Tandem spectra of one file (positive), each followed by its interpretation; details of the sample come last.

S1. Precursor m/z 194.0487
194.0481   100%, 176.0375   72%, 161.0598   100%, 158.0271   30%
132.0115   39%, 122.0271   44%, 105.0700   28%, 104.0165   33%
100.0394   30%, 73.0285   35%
Mass differences fit H2O to 176.0375, 2 H2O to 158.0271. By mass alone: 105.0700 C8H9+, 100.0394 C4H6NO2+, 73.0285 C3H5O2+. RT 0.4 min.

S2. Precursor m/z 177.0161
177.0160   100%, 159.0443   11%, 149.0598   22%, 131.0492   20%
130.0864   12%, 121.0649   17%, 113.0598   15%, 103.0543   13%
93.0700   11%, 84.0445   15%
Ion formula C7H6NaO4+; adduct and structure open. Another ion of the same compound would help confirm this. RT 0.4 min.

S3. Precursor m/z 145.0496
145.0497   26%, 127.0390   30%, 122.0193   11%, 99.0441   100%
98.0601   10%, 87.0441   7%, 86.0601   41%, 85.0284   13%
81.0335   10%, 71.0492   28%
Ion formula C6H9O4+; adduct and structure open. This scan alone may not settle the call. Confidence 0.97. RT 0.4 min.
Assigned peaks: 71.0492 C4H7O+ loss of C2H2O3; 81.0335 C5H5O+ loss of CH2O2 + H2O; 85.0284 C4H5O2+ loss of C2H4O2; 87.0441 C4H7O2+ loss of C2H2O2; 99.0441 C5H7O2+ loss of CH2O2; 127.0390 C6H7O3+ loss of H2O; 145.0497 C6H9O4+ (precursor)

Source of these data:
Mass spectrometer: Q Exactive
Run type: pooled QC
Method: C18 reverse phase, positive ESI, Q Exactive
Project: Chemical and Genetic Fungal Diversity
Keywords: LCMS, ALTERNARIA
